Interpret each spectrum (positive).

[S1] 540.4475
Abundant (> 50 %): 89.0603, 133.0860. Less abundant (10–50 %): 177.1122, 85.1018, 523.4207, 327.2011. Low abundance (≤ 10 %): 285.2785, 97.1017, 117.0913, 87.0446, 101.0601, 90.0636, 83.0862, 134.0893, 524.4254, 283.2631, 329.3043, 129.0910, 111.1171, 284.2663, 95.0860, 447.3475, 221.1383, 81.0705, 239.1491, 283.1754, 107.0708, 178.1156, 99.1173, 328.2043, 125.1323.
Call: Tentatively CCCCCCCCCCCCCCOCCOCCOCCOCCOCCOCCOCCO or a related isomer (C28H58O8, [M+NH4]+). Likely class: Organooxygen compounds. Confidence 0.53. Retention time: 348 s.
Fragment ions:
  83.0862 C6H11+
  85.1018 C6H13+
  87.0446 C4H7O2+
  97.1017 C7H13+
  101.0601 C5H9O2+
  117.0913 C6H13O2+
  285.2785 C18H37O2+
  327.2011 C14H31O8+
  523.4207 C28H59O8+ (loss of NH3)
Possible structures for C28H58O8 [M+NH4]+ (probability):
  CCCCCCCCCCCCCCOCCOCCOCCOCCOCCOCCOCCO (0.53)
  not listed (0.47)

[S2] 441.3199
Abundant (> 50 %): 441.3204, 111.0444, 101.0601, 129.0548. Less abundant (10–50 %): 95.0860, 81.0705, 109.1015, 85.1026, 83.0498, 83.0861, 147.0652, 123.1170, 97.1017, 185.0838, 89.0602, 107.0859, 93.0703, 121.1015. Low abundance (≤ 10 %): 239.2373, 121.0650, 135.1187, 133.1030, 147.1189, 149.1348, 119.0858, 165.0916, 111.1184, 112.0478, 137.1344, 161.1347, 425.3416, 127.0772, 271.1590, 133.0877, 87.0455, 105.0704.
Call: Ion formula probably C25H45O6+. Possibly formed in the source. Confidence 0.51. Retention time: 345 s.
Fragment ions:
  81.0705 C6H9+
  83.0498 C5H7O+
  83.0861 C6H11+
  93.0703 C7H9+
  95.0860 C7H11+
  97.1017 C7H13+
  101.0601 C5H9O2+
  105.0704 C8H9+
  107.0859 C8H11+
  109.1015 C8H13+
  111.0444 C6H7O2+
  119.0858 C9H11+
  121.0650 C8H9O+
  123.1170 C9H15+
  129.0548 C6H9O3+
  147.0652 C6H11O4+
  165.0916 C10H13O2+
  239.2373 C16H31O+
  441.3204 C25H45O6+ (precursor)

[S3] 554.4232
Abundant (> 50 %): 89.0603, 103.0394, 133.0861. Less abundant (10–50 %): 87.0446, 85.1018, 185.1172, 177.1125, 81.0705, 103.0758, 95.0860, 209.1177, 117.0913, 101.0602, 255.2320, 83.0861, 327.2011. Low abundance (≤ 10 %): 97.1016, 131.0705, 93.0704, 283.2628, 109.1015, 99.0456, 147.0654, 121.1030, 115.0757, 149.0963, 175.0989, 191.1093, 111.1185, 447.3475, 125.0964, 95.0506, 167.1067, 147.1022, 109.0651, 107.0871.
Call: Ion formula probably C28H60NO9+. Confidence 0.59. Retention time: 345 s.
Fragment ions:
  81.0705 C6H9+
  83.0861 C6H11+
  85.1018 C6H13+
  87.0446 C4H7O2+
  89.0603 C4H9O2+
  93.0704 C7H9+
  95.0860 C7H11+
  97.1016 C7H13+
  101.0602 C5H9O2+
  103.0394 C4H7O3+
  103.0758 C5H11O2+
  109.0651 C7H9O+
  109.1015 C8H13+
  115.0757 C6H11O2+
  117.0913 C6H13O2+
  131.0705 C6H11O3+
  133.0861 C6H13O3+
  147.0654 C6H11O4+
  147.1022 C7H15O3+
  167.1067 C10H15O2+
  177.1125 C8H17O4+
  185.1172 C10H17O3+
  209.1177 C12H17O3+
  255.2320 C16H31O2+
  283.2628 C18H35O2+
  327.2011 C14H31O8+

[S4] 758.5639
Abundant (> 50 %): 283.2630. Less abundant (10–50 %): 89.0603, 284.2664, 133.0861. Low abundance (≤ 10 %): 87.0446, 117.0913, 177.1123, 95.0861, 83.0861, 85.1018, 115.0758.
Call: Tentatively CCCCCCCCCCCCCCCC(=O)OCCOCCOCCOCCOCCOCCOCCOCCOCCOCCOCCO or a related isomer (C38H76O13, [M+NH4]+). Confidence 0.67. Retention time: 348 s.
Fragment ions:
  87.0446 C4H7O2+
  89.0603 C4H9O2+
  117.0913 C6H13O2+
  133.0861 C6H13O3+
  283.2630 C18H35O2+
Possible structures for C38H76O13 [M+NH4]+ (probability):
  CCCCCCCCCCCCCCCC(=O)OCCOCCOCCOCCOCCOCCOCCOCCOCCOCCOCCO (0.67)
  not listed (0.33)

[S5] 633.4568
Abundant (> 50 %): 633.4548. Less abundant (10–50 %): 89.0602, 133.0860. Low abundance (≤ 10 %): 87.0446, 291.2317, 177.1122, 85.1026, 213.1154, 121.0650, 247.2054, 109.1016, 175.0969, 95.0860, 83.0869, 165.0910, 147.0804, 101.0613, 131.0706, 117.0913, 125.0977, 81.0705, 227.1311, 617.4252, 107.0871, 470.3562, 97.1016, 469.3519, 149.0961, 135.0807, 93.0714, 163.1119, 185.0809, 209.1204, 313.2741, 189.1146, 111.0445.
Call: Likely formula C32H66O10 ([M+Na]+, ion C32H66NaO10+). This ion alone may not settle the call. Confidence 0.72. Retention time: 346 s.
Fragment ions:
  81.0705 C6H9+
  87.0446 C4H7O2+
  89.0602 C4H9O2+
  95.0860 C7H11+
  97.1016 C7H13+
  109.1016 C8H13+
  111.0445 C6H7O2+
  117.0913 C6H13O2+
  121.0650 C8H9O+
  131.0706 C6H11O3+
  133.0860 C6H13O3+
  147.0804 C10H11O+
  163.1119 C11H15O+
  165.0910 C10H13O2+
  175.0969 C8H15O4+
  177.1122 C8H17O4+
  185.0809 C9H13O4+
  247.2054 C17H27O+
  291.2317 C19H31O2+
  313.2741 C19H37O3+
  469.3519 C25H50NaO6+
  617.4252 C31H62NaO10+ (loss of CH4)
  633.4548 C32H66NaO10+ (precursor)

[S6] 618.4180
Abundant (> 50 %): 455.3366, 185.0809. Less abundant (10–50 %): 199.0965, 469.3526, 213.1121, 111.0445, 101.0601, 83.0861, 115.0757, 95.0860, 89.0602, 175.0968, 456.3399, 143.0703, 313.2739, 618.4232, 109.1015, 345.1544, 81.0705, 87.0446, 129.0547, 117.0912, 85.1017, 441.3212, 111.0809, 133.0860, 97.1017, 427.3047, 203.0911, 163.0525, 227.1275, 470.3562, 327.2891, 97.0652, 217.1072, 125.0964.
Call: Ion formula probably C32H60NO10+. Confidence 0.51. Retention time: 346 s.
Fragment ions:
  81.0705 C6H9+
  83.0861 C6H11+
  85.1017 C6H13+
  87.0446 C4H7O2+
  89.0602 C4H9O2+
  95.0860 C7H11+
  97.0652 C6H9O+
  97.1017 C7H13+
  101.0601 C5H9O2+
  109.1015 C8H13+
  111.0445 C6H7O2+
  111.0809 C7H11O+
  115.0757 C6H11O2+
  117.0912 C6H13O2+
  129.0547 C6H9O3+
  133.0860 C6H13O3+
  143.0703 C7H11O3+
  175.0968 C8H15O4+
  185.0809 C9H13O4+
  199.0965 C10H15O4+
  203.0911 C9H15O5+
  213.1121 C11H17O4+
  217.1072 C10H17O5+
  227.1275 C12H19O4+
  313.2739 C19H37O3+
  327.2891 C20H39O3+
  345.1544 C16H25O8+
  427.3047 C24H43O6+
  441.3212 C25H45O6+
  455.3366 C26H47O6+
  469.3526 C27H49O6+
  618.4232 C32H60NO10+ (precursor)

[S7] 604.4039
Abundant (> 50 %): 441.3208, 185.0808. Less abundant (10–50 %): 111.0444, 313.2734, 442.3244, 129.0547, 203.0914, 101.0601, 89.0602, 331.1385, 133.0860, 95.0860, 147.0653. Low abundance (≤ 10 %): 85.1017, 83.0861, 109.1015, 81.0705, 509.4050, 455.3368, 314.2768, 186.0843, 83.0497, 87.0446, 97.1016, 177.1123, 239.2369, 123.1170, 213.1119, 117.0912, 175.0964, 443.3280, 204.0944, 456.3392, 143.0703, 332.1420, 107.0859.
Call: Ion formula probably C31H58NO10+. Retention time: 345 s.
Fragment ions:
  81.0705 C6H9+
  83.0497 C5H7O+
  83.0861 C6H11+
  85.1017 C6H13+
  87.0446 C4H7O2+
  89.0602 C4H9O2+
  95.0860 C7H11+
  97.1016 C7H13+
  101.0601 C5H9O2+
  109.1015 C8H13+
  111.0444 C6H7O2+
  129.0547 C6H9O3+
  133.0860 C6H13O3+
  147.0653 C6H11O4+
  177.1123 C8H17O4+
  185.0808 C9H13O4+
  203.0914 C9H15O5+
  239.2369 C16H31O+
  313.2734 C19H37O3+
  331.1385 C15H23O8+
  441.3208 C25H45O6+
  455.3368 C26H47O6+

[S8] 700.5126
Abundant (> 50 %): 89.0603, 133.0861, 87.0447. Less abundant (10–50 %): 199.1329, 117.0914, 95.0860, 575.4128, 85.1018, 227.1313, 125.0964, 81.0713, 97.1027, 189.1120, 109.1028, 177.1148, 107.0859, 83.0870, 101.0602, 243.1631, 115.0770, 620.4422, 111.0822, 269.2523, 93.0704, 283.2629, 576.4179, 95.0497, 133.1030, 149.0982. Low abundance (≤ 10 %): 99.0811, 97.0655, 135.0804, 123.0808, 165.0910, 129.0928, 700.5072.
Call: Fragments with one fitting formula: 133.0861 C6H13O3+, 117.0914 C6H13O2+, 107.0859 C8H11+, 101.0602 C5H9O2+, 99.0811 C6H11O+, 97.0655 C6H9O+, 95.0860 C7H11+, 95.0497 C6H7O+, 93.0704 C7H9+, 89.0603 C4H9O2+, 87.0447 C4H7O2+, 85.1018 C6H13+. Possible markers: 133.0861 (polyethylene glycol unit), 89.0603 (polyethylene glycol unit). Retention time: 347 s.

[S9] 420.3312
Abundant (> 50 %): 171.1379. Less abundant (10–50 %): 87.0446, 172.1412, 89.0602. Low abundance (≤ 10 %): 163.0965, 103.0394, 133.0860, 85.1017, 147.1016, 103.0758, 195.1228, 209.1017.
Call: Candidate ion formulas, none certain: C22H46NO6+, score 0.71. If right, neutral C22H42O6, [M+NH4]+. Under C22H46NO6+: main product ions: 171.1379 C10H19O2+, 163.0965 C7H15O4+, 103.0394 C4H7O3+, 87.0446 C4H7O2+. Retention time: 345 s.

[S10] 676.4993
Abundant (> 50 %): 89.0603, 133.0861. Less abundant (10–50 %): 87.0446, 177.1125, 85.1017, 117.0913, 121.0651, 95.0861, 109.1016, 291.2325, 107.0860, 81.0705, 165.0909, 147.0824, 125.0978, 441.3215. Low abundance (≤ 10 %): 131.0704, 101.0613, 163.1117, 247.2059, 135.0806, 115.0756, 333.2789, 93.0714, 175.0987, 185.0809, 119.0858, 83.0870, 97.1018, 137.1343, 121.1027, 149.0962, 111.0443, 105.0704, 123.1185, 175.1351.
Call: Tentatively CCCCCCCCCCCCc1ccc(OCCOCCOCCOCCOCCOCCOCCOCCOCCO)cc1 or a related isomer (C36H66O10, [M+NH4]+). Likely class: Phenol ethers. Confidence 0.52. Retention time: 344 s.
Fragment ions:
  81.0705 C6H9+
  85.1017 C6H13+
  87.0446 C4H7O2+
  95.0861 C7H11+
  97.1018 C7H13+
  105.0704 C8H9+
  107.0860 C8H11+
  109.1016 C8H13+
  111.0443 C6H7O2+
  115.0756 C6H11O2+
  117.0913 C6H13O2+
  119.0858 C9H11+
  121.0651 C8H9O+
  131.0704 C6H11O3+
  163.1117 C11H15O+
  165.0909 C10H13O2+
  185.0809 C9H13O4+
  247.2059 C17H27O+
  291.2325 C19H31O2+
  333.2789 C22H37O2+
  441.3215 C25H45O6+
Possible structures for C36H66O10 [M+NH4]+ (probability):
  CCCCCCCCCCCCc1ccc(OCCOCCOCCOCCOCCOCCOCCOCCOCCO)cc1 (0.30)
  not listed (0.70)

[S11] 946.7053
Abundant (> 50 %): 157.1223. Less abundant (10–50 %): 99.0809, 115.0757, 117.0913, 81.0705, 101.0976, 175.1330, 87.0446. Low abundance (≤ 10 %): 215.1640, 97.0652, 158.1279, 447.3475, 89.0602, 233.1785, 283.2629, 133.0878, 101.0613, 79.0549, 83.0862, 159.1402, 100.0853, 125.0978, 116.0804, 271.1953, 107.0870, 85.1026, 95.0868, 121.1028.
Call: Ion formula probably C48H100NO16+. Confidence 0.57. Retention time: 347 s.
Fragment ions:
  81.0705 C6H9+
  87.0446 C4H7O2+
  89.0602 C4H9O2+
  97.0652 C6H9O+
  99.0809 C6H11O+
  115.0757 C6H11O2+
  117.0913 C6H13O2+
  157.1223 C9H17O2+
  175.1330 C9H19O3+
  215.1640 C12H23O3+
  283.2629 C18H35O2+
  447.3475 C28H47O4+
Possible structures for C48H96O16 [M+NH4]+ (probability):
  C=CCOCC(C)OCC(C)OCC(C)OCC(C)OCC(C)OCC(C)OCC(C)OCC(C)OCC(C)OCC(C)OCC(C)OCC(C)OCC(C)OCC(C)OCC(C)O (in silico) (0.10)
  C=CCOC(C)COC(C)COC(C)COC(C)COC(C)COC(C)COC(C)COC(C)COC(C)COC(C)COC(C)COC(C)COC(C)COC(C)COC(C)CO (in silico) (0.04)
  not listed (0.86)

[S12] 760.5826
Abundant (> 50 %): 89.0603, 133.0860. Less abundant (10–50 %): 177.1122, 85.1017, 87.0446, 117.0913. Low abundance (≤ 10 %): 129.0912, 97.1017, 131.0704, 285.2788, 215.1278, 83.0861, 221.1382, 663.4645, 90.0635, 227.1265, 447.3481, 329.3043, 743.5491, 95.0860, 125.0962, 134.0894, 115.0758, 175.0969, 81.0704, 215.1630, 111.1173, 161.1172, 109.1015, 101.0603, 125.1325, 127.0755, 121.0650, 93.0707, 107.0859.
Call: Fragments with one fitting formula: 133.0860 C6H13O3+, 131.0704 C6H11O3+, 129.0912 C7H13O2+, 117.0913 C6H13O2+, 97.1017 C7H13+, 89.0603 C4H9O2+, 87.0446 C4H7O2+, 85.1017 C6H13+. Possible markers: 133.0860 (polyethylene glycol unit), 89.0603 (polyethylene glycol unit). Retention time: 344 s.

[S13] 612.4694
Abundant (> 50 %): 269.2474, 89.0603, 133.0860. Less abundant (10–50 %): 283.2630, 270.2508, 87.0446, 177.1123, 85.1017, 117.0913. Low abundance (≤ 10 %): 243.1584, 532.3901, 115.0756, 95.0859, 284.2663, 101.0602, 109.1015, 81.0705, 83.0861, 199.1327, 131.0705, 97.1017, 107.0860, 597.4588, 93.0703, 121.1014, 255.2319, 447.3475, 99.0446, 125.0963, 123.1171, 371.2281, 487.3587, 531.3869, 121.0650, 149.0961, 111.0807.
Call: Likely formula C31H62O10 ([M+NH4]+, ion C31H66NO10+). This scan alone may not settle the call. Confidence 0.88. Retention time: 345 s.
Fragment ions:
  81.0705 C6H9+
  83.0861 C6H11+
  85.1017 C6H13+
  87.0446 C4H7O2+
  89.0603 C4H9O2+
  93.0703 C7H9+
  95.0859 C7H11+
  97.1017 C7H13+
  99.0446 C5H7O2+
  101.0602 C5H9O2+
  107.0860 C8H11+
  109.1015 C8H13+
  115.0756 C6H11O2+
  117.0913 C6H13O2+
  131.0705 C6H11O3+
  133.0860 C6H13O3+
  177.1123 C8H17O4+
  199.1327 C11H19O3+
  255.2319 C16H31O2+
  269.2474 C17H33O2+
  283.2630 C18H35O2+
Possible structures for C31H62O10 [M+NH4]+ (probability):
  CCCCCCCCCCCCCCC(=O)OCCOCCOCCOCCOCCOCCOCCOCCO (in silico) (0.13)
  not listed (0.87)

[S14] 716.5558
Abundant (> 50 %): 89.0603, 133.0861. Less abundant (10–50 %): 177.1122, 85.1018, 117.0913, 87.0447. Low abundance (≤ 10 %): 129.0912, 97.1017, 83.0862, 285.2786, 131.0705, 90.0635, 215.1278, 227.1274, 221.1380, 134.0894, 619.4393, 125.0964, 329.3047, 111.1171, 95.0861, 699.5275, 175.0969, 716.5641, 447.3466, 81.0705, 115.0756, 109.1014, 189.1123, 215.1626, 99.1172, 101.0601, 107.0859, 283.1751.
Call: Fragments with one fitting formula: 133.0861 C6H13O3+, 129.0912 C7H13O2+, 117.0913 C6H13O2+, 97.1017 C7H13+, 89.0603 C4H9O2+, 87.0447 C4H7O2+, 85.1018 C6H13+, 83.0862 C6H11+. Possible markers: 133.0861 (polyethylene glycol unit), 89.0603 (polyethylene glycol unit). Retention time: 345 s.

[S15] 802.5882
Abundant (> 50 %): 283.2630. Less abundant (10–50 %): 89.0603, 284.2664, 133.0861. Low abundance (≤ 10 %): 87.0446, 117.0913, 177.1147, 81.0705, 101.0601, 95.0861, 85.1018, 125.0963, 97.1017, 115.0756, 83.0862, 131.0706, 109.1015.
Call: Likely CCCCCCCCCCCCCCCC(=O)OCCOCCOCCOCCOCCOCCOCCOCCOCCOCCOCCOCCO or a close isomer (C40H80O14, [M+NH4]+). Likely class: Fatty Acyls. Confidence 0.70. Retention time: 349 s.
Fragment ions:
  87.0446 C4H7O2+
  89.0603 C4H9O2+
  117.0913 C6H13O2+
  133.0861 C6H13O3+
  283.2630 C18H35O2+
Possible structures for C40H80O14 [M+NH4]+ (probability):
  CCCCCCCCCCCCCCCC(=O)OCCOCCOCCOCCOCCOCCOCCOCCOCCOCCOCCOCCO (0.70)
  not listed (0.30)

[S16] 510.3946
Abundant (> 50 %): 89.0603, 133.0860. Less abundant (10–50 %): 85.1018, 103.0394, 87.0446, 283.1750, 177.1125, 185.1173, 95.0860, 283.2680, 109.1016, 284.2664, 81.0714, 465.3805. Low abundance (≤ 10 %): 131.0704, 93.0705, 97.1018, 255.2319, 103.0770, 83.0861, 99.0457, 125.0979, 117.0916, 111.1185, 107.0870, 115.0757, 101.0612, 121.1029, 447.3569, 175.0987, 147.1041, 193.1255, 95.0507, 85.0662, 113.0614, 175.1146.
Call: Fragments with one fitting formula: 133.0860 C6H13O3+, 131.0704 C6H11O3+, 117.0916 C6H13O2+, 115.0757 C6H11O2+, 109.1016 C8H13+, 103.0394 C4H7O3+, 97.1018 C7H13+, 95.0860 C7H11+, 93.0705 C7H9+, 89.0603 C4H9O2+, 87.0446 C4H7O2+, 85.1018 C6H13+, 83.0861 C6H11+. Possible markers: 133.0860 (polyethylene glycol unit), 89.0603 (polyethylene glycol unit). Retention time: 346 s.

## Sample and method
Source given for the study: environmental samples
MS platform: Q Exactive
Study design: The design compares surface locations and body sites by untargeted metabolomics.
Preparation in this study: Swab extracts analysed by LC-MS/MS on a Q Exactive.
Sample: material: car surface swab
Data set: MS Human habitat Group 3
MassIVE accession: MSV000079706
